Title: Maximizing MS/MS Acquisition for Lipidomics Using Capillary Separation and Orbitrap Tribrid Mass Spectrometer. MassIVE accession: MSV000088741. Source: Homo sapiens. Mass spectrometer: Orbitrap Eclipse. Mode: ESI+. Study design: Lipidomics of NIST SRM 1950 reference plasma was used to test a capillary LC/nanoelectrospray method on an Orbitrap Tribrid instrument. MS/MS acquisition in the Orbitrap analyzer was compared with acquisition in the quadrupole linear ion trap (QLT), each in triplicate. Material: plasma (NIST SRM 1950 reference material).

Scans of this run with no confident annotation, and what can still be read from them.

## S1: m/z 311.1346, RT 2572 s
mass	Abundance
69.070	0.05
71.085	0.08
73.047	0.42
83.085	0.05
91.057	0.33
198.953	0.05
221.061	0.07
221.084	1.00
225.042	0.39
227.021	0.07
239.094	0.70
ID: Likely siloxane background ion. Estimated probability 0.95.

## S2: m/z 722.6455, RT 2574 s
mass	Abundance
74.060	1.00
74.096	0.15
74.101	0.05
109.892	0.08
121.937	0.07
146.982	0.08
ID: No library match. Tentative formulas, best first: C48H84NO3+ 0.66. Small ions: 74.096 C4H12N+, 74.060 C3H8NO+.

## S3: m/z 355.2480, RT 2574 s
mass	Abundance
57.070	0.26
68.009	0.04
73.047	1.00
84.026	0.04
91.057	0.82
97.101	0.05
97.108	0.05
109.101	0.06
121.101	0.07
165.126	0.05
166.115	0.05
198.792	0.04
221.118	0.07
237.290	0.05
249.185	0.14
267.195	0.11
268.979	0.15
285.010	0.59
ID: Likely siloxane background ion. Estimated probability 0.95.
